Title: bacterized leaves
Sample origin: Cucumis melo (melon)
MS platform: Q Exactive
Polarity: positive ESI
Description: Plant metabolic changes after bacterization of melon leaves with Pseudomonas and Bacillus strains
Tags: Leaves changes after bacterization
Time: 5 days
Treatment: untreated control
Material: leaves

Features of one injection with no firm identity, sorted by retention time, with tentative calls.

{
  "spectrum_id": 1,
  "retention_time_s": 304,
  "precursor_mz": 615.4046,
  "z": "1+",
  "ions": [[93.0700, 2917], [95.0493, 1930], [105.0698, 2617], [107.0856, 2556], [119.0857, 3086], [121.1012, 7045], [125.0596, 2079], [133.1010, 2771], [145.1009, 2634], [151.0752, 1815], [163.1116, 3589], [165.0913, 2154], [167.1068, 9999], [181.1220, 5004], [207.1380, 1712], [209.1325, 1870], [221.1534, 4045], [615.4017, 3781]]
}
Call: Tentative composition C40H55O5+.
Annotated peaks: 93.0700 C7H9+; 95.0493 C6H7O+; 105.0698 C8H9+; 107.0856 C8H11+; 119.0857 C9H11+; 121.1012 C9H13+; 125.0596 C7H9O2+; 133.1010 C10H13+; 145.1009 C11H13+; 151.0752 C9H11O2+; 163.1116 C11H15O+; 165.0913 C10H13O2+; 167.1068 C10H15O2+; 181.1220 C11H17O2+; 207.1380 C13H19O2+; 209.1325 C16H17+; 221.1534 C14H21O2+; 615.4017 C40H55O5+ (precursor)

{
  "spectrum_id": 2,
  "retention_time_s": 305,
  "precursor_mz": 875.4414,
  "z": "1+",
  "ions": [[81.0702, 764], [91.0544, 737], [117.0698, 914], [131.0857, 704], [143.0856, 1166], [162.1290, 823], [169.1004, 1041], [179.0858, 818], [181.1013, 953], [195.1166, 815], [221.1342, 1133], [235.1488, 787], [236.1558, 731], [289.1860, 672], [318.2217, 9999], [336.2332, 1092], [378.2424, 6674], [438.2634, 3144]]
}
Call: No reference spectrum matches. No formula scored well. Low-mass fragments fit 143.0856 C11H11+, 131.0857 C10H11+, 117.0698 C9H9+, 91.0544 C7H7+, 81.0702 C6H9+.

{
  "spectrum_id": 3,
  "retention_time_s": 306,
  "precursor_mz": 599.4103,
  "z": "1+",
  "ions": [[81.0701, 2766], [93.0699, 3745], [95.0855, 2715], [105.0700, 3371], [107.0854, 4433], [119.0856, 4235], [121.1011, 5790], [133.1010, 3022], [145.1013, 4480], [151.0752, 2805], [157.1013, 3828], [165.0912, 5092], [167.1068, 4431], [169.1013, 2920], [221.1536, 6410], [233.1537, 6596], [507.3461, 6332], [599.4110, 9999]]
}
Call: Tentative composition C40H55O4+.
Annotated peaks: 81.0701 C6H9+; 93.0699 C7H9+; 95.0855 C7H11+; 105.0700 C8H9+; 107.0854 C8H11+; 119.0856 C9H11+; 121.1011 C9H13+; 133.1010 C10H13+; 145.1013 C11H13+; 151.0752 C9H11O2+; 157.1013 C12H13+; 165.0912 C10H13O2+; 167.1068 C10H15O2+; 169.1013 C13H13+; 221.1536 C14H21O2+; 233.1537 C15H21O2+; 507.3461 C33H47O4+; 599.4110 C40H55O4+ (precursor)

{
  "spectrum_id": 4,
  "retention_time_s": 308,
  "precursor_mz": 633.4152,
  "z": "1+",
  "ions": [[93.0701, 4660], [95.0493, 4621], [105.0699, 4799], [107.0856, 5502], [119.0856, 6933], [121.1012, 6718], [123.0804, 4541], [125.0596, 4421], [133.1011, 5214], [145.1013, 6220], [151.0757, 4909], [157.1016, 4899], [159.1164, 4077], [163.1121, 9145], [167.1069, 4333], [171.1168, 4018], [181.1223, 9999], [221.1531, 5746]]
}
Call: Tentative composition C40H57O6+.
Annotated peaks: 93.0701 C7H9+; 95.0493 C6H7O+; 105.0699 C8H9+; 107.0856 C8H11+; 119.0856 C9H11+; 121.1012 C9H13+; 123.0804 C8H11O+; 125.0596 C7H9O2+; 133.1011 C10H13+; 145.1013 C11H13+; 151.0757 C9H11O2+; 157.1016 C12H13+; 159.1164 C12H15+; 163.1121 C11H15O+; 167.1069 C10H15O2+; 171.1168 C13H15+; 181.1223 C11H17O2+; 221.1531 C14H21O2+

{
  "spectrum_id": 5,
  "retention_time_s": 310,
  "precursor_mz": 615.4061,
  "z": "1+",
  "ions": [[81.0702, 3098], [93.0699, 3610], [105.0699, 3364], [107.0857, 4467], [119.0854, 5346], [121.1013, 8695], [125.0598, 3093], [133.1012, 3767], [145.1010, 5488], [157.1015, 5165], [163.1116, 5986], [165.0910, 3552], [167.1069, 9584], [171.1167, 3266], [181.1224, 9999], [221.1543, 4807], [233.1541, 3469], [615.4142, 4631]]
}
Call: Tentative composition C40H55O5+.
Annotated peaks: 81.0702 C6H9+; 93.0699 C7H9+; 105.0699 C8H9+; 107.0857 C8H11+; 119.0854 C9H11+; 121.1013 C9H13+; 125.0598 C7H9O2+; 133.1012 C10H13+; 145.1010 C11H13+; 157.1015 C12H13+; 163.1116 C11H15O+; 165.0910 C10H13O2+; 167.1069 C10H15O2+; 171.1167 C13H15+; 181.1224 C11H17O2+; 221.1543 C14H21O2+; 233.1541 C15H21O2+

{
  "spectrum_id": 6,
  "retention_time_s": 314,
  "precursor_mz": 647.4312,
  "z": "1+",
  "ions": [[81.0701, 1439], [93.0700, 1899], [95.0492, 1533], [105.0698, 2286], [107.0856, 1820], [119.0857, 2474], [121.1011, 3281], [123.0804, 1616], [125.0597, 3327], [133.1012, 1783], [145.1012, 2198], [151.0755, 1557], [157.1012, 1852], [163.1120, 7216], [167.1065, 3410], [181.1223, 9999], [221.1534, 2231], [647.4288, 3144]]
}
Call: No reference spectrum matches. Ranked ion formulas (unconfirmed): C41H59O6+ 0.80. Top candidate: [M+H]+ of C41H58O6. Under C41H59O6+: fragment formulas: 221.1534 C14H21O2+, 181.1223 C11H17O2+, 167.1065 C10H15O2+, 163.1120 C11H15O+, 157.1012 C12H13+, 151.0755 C9H11O2+, 145.1012 C11H13+, 133.1012 C10H13+, 125.0597 C7H9O2+, 123.0804 C8H11O+, 121.1011 C9H13+, 119.0857 C9H11+, 107.0856 C8H11+, 105.0698 C8H9+, 95.0492 C6H7O+, 93.0700 C7H9+, 81.0701 C6H9+.

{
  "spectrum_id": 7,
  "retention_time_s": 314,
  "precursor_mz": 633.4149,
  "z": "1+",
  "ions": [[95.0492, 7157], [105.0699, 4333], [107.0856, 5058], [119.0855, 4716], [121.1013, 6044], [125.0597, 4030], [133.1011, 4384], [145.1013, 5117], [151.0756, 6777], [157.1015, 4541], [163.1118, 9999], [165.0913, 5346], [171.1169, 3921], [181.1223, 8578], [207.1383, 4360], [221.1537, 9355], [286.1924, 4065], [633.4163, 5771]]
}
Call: Tentative composition C40H57O6+.
Annotated peaks: 95.0492 C6H7O+; 105.0699 C8H9+; 107.0856 C8H11+; 119.0855 C9H11+; 121.1013 C9H13+; 125.0597 C7H9O2+; 133.1011 C10H13+; 145.1013 C11H13+; 151.0756 C9H11O2+; 157.1015 C12H13+; 163.1118 C11H15O+; 165.0913 C10H13O2+; 171.1169 C13H15+; 181.1223 C11H17O2+; 207.1383 C13H19O2+; 221.1537 C14H21O2+; 286.1924 C19H26O2+•; 633.4163 C40H57O6+ (precursor)

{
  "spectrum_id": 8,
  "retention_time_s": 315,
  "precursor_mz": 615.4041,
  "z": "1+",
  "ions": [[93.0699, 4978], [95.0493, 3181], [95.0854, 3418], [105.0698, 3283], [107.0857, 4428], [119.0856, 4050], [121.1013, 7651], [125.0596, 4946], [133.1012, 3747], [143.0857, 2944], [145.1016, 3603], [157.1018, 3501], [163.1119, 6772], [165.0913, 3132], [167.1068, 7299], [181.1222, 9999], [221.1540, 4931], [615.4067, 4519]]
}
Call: Tentative composition C40H55O5+.
Annotated peaks: 93.0699 C7H9+; 95.0493 C6H7O+; 95.0854 C7H11+; 105.0698 C8H9+; 107.0857 C8H11+; 119.0856 C9H11+; 121.1013 C9H13+; 125.0596 C7H9O2+; 133.1012 C10H13+; 143.0857 C11H11+; 145.1016 C11H13+; 157.1018 C12H13+; 163.1119 C11H15O+; 165.0913 C10H13O2+; 167.1068 C10H15O2+; 181.1222 C11H17O2+; 221.1540 C14H21O2+; 615.4067 C40H55O5+ (precursor)

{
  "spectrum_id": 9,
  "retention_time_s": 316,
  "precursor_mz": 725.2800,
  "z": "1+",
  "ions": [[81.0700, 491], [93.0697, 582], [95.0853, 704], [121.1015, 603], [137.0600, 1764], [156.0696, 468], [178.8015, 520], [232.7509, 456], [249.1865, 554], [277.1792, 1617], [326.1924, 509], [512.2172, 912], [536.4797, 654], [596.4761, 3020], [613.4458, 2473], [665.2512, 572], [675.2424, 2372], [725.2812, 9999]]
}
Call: Tentative composition C37H42N4NaO10+. This ion alone may not settle the call.

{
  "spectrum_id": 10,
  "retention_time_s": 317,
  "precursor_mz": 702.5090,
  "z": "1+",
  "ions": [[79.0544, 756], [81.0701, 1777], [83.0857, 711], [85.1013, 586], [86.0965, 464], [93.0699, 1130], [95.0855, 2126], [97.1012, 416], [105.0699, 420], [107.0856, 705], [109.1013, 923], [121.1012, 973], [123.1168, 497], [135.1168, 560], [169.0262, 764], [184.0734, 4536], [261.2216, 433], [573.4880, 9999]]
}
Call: Ion formula C38H73NO8P+; adduct and structure open.
Annotated peaks: 79.0544 C6H7+; 81.0701 C6H9+; 83.0857 C6H11+; 85.1013 C6H13+; 86.0965 C5H12N+; 93.0699 C7H9+; 95.0855 C7H11+; 97.1012 C7H13+; 105.0699 C8H9+; 107.0856 C8H11+; 109.1013 C8H13+; 121.1012 C9H13+; 123.1168 C9H15+; 135.1168 C10H15+; 169.0262 C4H10O5P+; 184.0734 C5H15NO4P+; 261.2216 C18H29O+; 573.4880 C37H65O4+
Candidates for C38H69O8P [M+NH4]+, with the chance of each: CCC=CCC=CCC=CCCCCCCCC(=O)OC(COC(=O)CCCCCCCCCCCCCCC)COP(=O)(O)OC, p=0.30; other, p=0.70

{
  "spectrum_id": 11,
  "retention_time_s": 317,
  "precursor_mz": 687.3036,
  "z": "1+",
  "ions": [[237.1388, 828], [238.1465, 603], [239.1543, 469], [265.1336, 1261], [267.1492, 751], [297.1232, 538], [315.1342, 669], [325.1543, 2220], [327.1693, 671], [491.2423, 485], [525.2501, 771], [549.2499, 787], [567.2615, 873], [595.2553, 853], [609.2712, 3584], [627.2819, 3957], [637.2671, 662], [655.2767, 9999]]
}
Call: Ion C37H43N4O9+, likely [M+H]+ of C37H42N4O9; structure open.
Annotated peaks: 237.1388 C16H17N2+; 239.1543 C16H19N2+; 265.1336 C17H17N2O+; 267.1492 C17H19N2O+; 297.1232 C17H17N2O3+; 315.1342 C17H19N2O4+; 325.1543 C19H21N2O3+; 327.1693 C19H23N2O3+; 491.2423 C30H35O6+; 525.2501 C31H33N4O4+; 595.2553 C34H35N4O6+; 609.2712 C35H37N4O6+; 627.2819 C35H39N4O7+; 637.2671 C36H37N4O7+; 655.2767 C36H39N4O8+

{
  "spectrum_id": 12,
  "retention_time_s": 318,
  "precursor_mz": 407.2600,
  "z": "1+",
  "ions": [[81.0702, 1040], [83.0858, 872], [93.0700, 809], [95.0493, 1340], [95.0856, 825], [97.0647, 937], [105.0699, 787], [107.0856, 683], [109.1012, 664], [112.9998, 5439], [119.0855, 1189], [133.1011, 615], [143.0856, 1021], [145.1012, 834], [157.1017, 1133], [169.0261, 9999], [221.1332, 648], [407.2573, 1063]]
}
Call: Tentative composition C27H35O3+. A better scan would help confirm this. Much of the strong signal is not assigned to this ion.

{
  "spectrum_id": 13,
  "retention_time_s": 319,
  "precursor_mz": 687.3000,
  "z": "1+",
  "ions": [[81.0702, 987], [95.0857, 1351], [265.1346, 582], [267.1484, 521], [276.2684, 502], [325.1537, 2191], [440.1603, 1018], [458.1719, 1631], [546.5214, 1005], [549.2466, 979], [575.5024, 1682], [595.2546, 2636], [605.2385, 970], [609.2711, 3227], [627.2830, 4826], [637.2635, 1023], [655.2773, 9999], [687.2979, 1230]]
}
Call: Ion C37H43N4O9+, likely [M+H]+ of C37H42N4O9; structure open. A better scan would help confirm this.
Annotated peaks: 81.0702 C6H9+; 95.0857 C7H11+; 265.1346 C17H17N2O+; 267.1484 C17H19N2O+; 276.2684 C19H34N+; 325.1537 C19H21N2O3+; 440.1603 C26H22N3O4+; 458.1719 C26H24N3O5+; 595.2546 C34H35N4O6+; 605.2385 C35H33N4O6+; 609.2711 C35H37N4O6+; 627.2830 C35H39N4O7+; 637.2635 C36H37N4O7+; 655.2773 C36H39N4O8+; 687.2979 C37H43N4O9+ (precursor)

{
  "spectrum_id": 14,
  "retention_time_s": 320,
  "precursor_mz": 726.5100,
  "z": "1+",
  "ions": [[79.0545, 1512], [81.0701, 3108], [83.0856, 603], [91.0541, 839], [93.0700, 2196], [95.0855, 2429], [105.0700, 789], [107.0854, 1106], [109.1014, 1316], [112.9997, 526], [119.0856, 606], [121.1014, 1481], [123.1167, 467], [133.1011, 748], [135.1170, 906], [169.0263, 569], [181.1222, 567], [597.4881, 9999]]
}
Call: Tentatively CCC=CCC=CCC=CCCCCCCCC(=O)OC(COC(=O)CCCCCCCC=CCC=CCCCCC)COP(=O)(O)OC or a related isomer (C40H69O8P, [M+NH4]+).
Annotated peaks: 79.0545 C6H7+; 81.0701 C6H9+; 83.0856 C6H11+; 91.0541 C7H7+; 93.0700 C7H9+; 95.0855 C7H11+; 105.0700 C8H9+; 107.0854 C8H11+; 109.1014 C8H13+; 112.9997 CH6O4P+; 119.0856 C9H11+; 121.1014 C9H13+; 123.1167 C9H15+; 133.1011 C10H13+; 135.1170 C10H15+; 169.0263 C4H10O5P+; 181.1222 C11H17O2+
Candidates for C40H69O8P [M+NH4]+, with the chance of each: CCC=CCC=CCC=CCCCCCCCC(=O)OC(COC(=O)CCCCCCCC=CCC=CCCCCC)COP(=O)(O)OC, p=0.66; CCC=CCC=CCC=CCCCCCCCCCC(=O)OC(COC(=O)CCCCCCCC=CCC=CCCC)COP(=O)(O)OC, p=0.04; other, p=0.30

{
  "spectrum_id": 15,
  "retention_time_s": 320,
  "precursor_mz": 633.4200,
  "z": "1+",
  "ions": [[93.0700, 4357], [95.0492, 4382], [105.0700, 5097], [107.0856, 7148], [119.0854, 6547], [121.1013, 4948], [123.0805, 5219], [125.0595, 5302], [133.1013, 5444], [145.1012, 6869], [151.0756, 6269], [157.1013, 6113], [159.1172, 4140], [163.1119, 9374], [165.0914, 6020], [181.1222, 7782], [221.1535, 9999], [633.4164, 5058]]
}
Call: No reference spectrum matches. Ranked ion formulas (unconfirmed): C33H61O11+ 0.37. Low-mass fragments fit 165.0914 C10H13O2+, 163.1119 C11H15O+, 159.1172 C12H15+, 157.1013 C12H13+, 145.1012 C11H13+, 133.1013 C10H13+, 125.0595 C7H9O2+, 123.0805 C8H11O+, 121.1013 C9H13+, 119.0854 C9H11+, 107.0856 C8H11+, 105.0700 C8H9+, 95.0492 C6H7O+, 93.0700 C7H9+.

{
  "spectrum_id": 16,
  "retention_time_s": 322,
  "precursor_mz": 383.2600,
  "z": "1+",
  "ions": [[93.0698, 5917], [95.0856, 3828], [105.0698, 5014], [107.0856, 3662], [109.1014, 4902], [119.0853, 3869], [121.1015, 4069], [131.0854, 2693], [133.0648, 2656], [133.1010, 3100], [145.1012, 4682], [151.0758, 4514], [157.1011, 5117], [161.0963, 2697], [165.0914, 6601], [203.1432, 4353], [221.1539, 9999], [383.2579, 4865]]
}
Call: Ion C25H35O3+, likely [M+H]+ of C25H34O3; structure open.
Annotated peaks: 93.0698 C7H9+; 95.0856 C7H11+; 105.0698 C8H9+; 107.0856 C8H11+; 109.1014 C8H13+; 119.0853 C9H11+; 121.1015 C9H13+; 131.0854 C10H11+; 133.0648 C9H9O+; 133.1010 C10H13+; 145.1012 C11H13+; 151.0758 C9H11O2+; 157.1011 C12H13+; 161.0963 C11H13O+; 165.0914 C10H13O2+; 203.1432 C14H19O+; 221.1539 C14H21O2+; 383.2579 C25H35O3+ (precursor)
Candidates for C25H34O3 [M+H]+, with the chance of each: 5,6-epoxy-3-hydroxy-5,6-dihydro-12'-apo-beta-caroten-12'-al, CC(C=O)=CC=CC=C(C)C=CC=C(C)C=CC12OC1(C)CC(O)CC2(C)C, p=0.25; CC(C=O)=CC=CC=C(C)C=CC=C(C)C=C=C1C(C)(C)CC(O)CC1(C)O, p=0.04; CC(C=CC=C(C)C=CC1=C(C)C(=O)C(O)CC1(C)C)=CC=CC=C(C)CO (in silico), p=0.03; other, p=0.68

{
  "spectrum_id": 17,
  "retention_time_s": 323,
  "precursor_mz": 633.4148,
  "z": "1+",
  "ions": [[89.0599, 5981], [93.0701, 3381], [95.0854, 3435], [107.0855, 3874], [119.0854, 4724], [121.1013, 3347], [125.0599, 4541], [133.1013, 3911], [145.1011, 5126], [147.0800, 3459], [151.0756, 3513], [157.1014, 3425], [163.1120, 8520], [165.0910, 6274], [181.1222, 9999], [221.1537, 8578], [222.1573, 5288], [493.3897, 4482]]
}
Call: Tentative composition C40H57O6+.
Annotated peaks: 93.0701 C7H9+; 95.0854 C7H11+; 107.0855 C8H11+; 119.0854 C9H11+; 121.1013 C9H13+; 125.0599 C7H9O2+; 133.1013 C10H13+; 145.1011 C11H13+; 147.0800 C10H11O+; 151.0756 C9H11O2+; 157.1014 C12H13+; 163.1120 C11H15O+; 165.0910 C10H13O2+; 181.1222 C11H17O2+; 221.1537 C14H21O2+

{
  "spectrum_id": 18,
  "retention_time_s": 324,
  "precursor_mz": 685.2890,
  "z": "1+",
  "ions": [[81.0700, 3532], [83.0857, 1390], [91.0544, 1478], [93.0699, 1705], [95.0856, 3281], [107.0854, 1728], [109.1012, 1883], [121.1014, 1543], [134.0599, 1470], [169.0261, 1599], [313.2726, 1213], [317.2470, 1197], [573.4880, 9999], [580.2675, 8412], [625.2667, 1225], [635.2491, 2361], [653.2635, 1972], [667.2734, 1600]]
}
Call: Ion C37H41N4O9+, likely [M+H]+ of C37H40N4O9; structure open. A better scan would help confirm this.
Annotated peaks: 81.0700 C6H9+; 83.0857 C6H11+; 91.0544 C7H7+; 93.0699 C7H9+; 95.0856 C7H11+; 107.0854 C8H11+; 109.1012 C8H13+; 121.1014 C9H13+; 134.0599 C8H8NO+; 317.2470 C21H33O2+; 625.2667 C35H37N4O7+; 635.2491 C36H35N4O7+; 653.2635 C36H37N4O8+

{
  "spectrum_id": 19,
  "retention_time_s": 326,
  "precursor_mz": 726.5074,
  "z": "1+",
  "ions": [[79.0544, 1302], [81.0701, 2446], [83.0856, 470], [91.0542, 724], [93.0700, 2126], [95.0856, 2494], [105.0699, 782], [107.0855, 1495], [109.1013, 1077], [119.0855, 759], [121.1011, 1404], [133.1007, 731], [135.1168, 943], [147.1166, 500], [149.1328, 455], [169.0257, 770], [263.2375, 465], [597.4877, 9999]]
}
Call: Tentatively CCC=CCC=CCC=CCCCCCCCC(=O)OC(COC(=O)CCCCCCCC=CCC=CCCCCC)COP(=O)(O)OC or a related isomer (C40H69O8P, [M+NH4]+).
Annotated peaks: 79.0544 C6H7+; 81.0701 C6H9+; 83.0856 C6H11+; 91.0542 C7H7+; 93.0700 C7H9+; 95.0856 C7H11+; 105.0699 C8H9+; 107.0855 C8H11+; 109.1013 C8H13+; 119.0855 C9H11+; 121.1011 C9H13+; 133.1007 C10H13+; 135.1168 C10H15+; 147.1166 C11H15+; 149.1328 C11H17+; 169.0257 C4H10O5P+; 263.2375 C18H31O+
Candidates for C40H69O8P [M+NH4]+, with the chance of each: CCC=CCC=CCC=CCCCCCCCC(=O)OC(COC(=O)CCCCCCCC=CCC=CCCCCC)COP(=O)(O)OC, p=0.66; CCC=CCC=CCC=CCCCCCCCCCC(=O)OC(COC(=O)CCCCCCCC=CCC=CCCC)COP(=O)(O)OC, p=0.04; other, p=0.30

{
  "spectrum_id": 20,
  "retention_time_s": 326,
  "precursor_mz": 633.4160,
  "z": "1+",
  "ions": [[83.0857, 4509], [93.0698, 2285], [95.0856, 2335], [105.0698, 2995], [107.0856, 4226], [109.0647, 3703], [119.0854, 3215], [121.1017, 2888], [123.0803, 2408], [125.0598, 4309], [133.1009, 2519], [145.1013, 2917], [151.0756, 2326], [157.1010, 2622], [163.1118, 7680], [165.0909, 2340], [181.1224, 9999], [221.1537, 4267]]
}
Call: Ion C40H57O6+, likely [M+H]+ of C40H56O6; structure open.
Annotated peaks: 83.0857 C6H11+; 93.0698 C7H9+; 95.0856 C7H11+; 105.0698 C8H9+; 107.0856 C8H11+; 109.0647 C7H9O+; 119.0854 C9H11+; 121.1017 C9H13+; 123.0803 C8H11O+; 125.0598 C7H9O2+; 133.1009 C10H13+; 145.1013 C11H13+; 151.0756 C9H11O2+; 157.1010 C12H13+; 163.1118 C11H15O+; 165.0909 C10H13O2+; 181.1224 C11H17O2+; 221.1537 C14H21O2+

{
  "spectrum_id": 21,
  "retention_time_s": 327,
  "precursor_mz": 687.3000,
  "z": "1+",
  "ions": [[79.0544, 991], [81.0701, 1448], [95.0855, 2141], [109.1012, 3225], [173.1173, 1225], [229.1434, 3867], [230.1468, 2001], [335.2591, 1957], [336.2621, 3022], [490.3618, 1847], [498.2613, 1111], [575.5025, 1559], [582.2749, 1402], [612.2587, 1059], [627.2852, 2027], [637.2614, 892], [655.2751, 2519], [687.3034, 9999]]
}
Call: Tentative composition C37H43N4O9+. A better scan would help confirm this.
Annotated peaks: 79.0544 C6H7+; 81.0701 C6H9+; 95.0855 C7H11+; 109.1012 C8H13+; 173.1173 C9H17O3+; 229.1434 C12H21O4+; 335.2591 C21H35O3+; 498.2613 C27H36N3O6+; 582.2749 C35H38N2O6+•; 612.2587 C36H38NO8+; 655.2751 C36H39N4O8+; 687.3034 C37H43N4O9+ (precursor)

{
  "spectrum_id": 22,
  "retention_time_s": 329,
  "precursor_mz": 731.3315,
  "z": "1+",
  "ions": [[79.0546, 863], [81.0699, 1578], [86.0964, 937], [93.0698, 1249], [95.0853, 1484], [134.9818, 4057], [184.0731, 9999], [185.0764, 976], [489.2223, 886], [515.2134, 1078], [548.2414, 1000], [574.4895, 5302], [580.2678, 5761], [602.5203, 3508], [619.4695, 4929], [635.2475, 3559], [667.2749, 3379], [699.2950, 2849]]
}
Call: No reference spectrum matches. No formula scored well. Low-mass fragments fit 95.0853 C7H11+, 93.0698 C7H9+, 86.0964 C5H12N+, 81.0699 C6H9+, 79.0546 C6H7+.

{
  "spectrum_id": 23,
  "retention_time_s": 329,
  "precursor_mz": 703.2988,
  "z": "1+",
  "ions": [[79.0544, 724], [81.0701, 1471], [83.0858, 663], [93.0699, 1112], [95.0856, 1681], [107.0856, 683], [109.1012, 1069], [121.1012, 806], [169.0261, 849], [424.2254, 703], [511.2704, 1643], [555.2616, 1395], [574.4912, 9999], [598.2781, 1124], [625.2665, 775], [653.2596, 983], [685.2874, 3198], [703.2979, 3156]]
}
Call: Ion C37H43N4O10+, likely [M+H]+ of C37H42N4O10; structure open.
Annotated peaks: 79.0544 C6H7+; 81.0701 C6H9+; 83.0858 C6H11+; 93.0699 C7H9+; 95.0856 C7H11+; 107.0856 C8H11+; 109.1012 C8H13+; 121.1012 C9H13+; 555.2616 C32H35N4O5+; 625.2665 C35H37N4O7+; 653.2596 C36H37N4O8+; 685.2874 C37H41N4O9+; 703.2979 C37H43N4O10+ (precursor)

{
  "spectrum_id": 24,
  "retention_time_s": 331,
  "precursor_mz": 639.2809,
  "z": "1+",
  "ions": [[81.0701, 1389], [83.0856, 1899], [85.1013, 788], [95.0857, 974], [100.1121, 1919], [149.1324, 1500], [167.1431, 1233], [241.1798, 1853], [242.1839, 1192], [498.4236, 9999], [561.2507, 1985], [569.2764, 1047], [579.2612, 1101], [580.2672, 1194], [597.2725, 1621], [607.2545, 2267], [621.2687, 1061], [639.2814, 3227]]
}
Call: Tentative composition C36H39N4O7+. A better scan would help confirm this.
Annotated peaks: 81.0701 C6H9+; 83.0856 C6H11+; 85.1013 C6H13+; 95.0857 C7H11+; 100.1121 C6H14N+; 149.1324 C11H17+; 167.1431 C11H19O+; 241.1798 C14H25O3+; 561.2507 C34H33N4O4+; 569.2764 C33H37N4O5+; 579.2612 C34H35N4O5+; 580.2672 C34H36N4O5+•; 607.2545 C35H35N4O6+; 621.2687 C36H37N4O6+; 639.2814 C36H39N4O7+ (precursor)

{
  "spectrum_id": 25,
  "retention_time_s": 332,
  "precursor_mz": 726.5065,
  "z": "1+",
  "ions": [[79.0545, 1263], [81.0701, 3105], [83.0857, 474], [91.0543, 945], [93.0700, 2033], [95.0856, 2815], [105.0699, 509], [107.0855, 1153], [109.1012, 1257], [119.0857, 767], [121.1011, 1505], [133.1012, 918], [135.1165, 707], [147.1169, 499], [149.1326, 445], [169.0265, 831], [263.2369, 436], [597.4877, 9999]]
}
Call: Tentatively CCC=CCC=CCC=CCCCCCCCC(=O)OC(COC(=O)CCCCCCCC=CCC=CCCCCC)COP(=O)(O)OC or a related isomer (C40H69O8P, [M+NH4]+).
Annotated peaks: 79.0545 C6H7+; 81.0701 C6H9+; 83.0857 C6H11+; 91.0543 C7H7+; 93.0700 C7H9+; 95.0856 C7H11+; 105.0699 C8H9+; 107.0855 C8H11+; 109.1012 C8H13+; 119.0857 C9H11+; 121.1011 C9H13+; 133.1012 C10H13+; 135.1165 C10H15+; 147.1169 C11H15+; 149.1326 C11H17+; 169.0265 C4H10O5P+; 263.2369 C18H31O+
Candidates for C40H69O8P [M+NH4]+, with the chance of each: CCC=CCC=CCC=CCCCCCCCC(=O)OC(COC(=O)CCCCCCCC=CCC=CCCCCC)COP(=O)(O)OC, p=0.66; CCC=CCC=CCC=CCCCCCCCCCC(=O)OC(COC(=O)CCCCCCCC=CCC=CCCC)COP(=O)(O)OC, p=0.04; other, p=0.30
